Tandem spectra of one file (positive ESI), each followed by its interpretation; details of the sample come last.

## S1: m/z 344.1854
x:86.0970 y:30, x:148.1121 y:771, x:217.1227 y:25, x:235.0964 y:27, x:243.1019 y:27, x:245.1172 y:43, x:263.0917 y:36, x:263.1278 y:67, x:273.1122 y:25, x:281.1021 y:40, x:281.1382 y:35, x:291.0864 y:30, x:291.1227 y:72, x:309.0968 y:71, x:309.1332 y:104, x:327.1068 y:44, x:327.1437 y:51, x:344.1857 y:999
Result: Ion formula probably C20H26NO4+. tR 4.2 min.
Peaks:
- 148.1121 C10H14N+
- 245.1172 C15H17O3+ (C5H9NO lost)
- 263.1278 C15H19O4+ (C5H7N lost)
- 344.1857 C20H26NO4+ (precursor)

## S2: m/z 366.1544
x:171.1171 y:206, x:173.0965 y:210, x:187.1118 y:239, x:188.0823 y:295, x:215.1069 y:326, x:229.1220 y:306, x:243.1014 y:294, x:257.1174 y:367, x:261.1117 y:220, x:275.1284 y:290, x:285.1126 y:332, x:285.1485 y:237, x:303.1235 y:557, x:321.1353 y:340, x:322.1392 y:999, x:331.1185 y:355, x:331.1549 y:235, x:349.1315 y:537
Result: Ion C18H24NO7+, likely [M+NH4]+ of C18H20O7; structure open. tR 4.2 min.
Peaks:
- 171.1171 C13H15+
- 187.1118 C13H15O+
- 215.1069 C14H15O2+
- 229.1220 C15H17O2+
- 243.1014 C15H15O3+
- 257.1174 C16H17O3+
- 275.1284 C16H19O4+ (C2H5NO3 lost)
- 285.1126 C17H17O4+ (CH7NO3 lost)
- 303.1235 C17H19O5+ (CH5NO2 lost)
- 331.1185 C18H19O6+ (H2O + NH3 lost)

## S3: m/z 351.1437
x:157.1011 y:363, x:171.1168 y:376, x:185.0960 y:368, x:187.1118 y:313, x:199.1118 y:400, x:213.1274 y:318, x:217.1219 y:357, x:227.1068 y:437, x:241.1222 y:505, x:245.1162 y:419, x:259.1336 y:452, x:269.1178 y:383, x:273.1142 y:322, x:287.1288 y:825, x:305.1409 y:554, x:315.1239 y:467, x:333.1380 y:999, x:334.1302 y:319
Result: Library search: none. No confident formula. Precursor loses 2 H2O to 315.1239, CH2O2 + H2O to 287.1288. Fragments with one fitting formula: 171.1168 C13H15+, 157.1011 C12H13+. tR 4.2 min.

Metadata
Source given for the study: environmental samples
MS platform: Q Exactive
Preparation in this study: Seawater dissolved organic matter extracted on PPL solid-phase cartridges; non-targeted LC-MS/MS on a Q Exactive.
Run details: setting: California Current Ecosystem, summer 2019; material: seawater dissolved organic matter, PPL extract; extract: PPL solid-phase extraction
Study: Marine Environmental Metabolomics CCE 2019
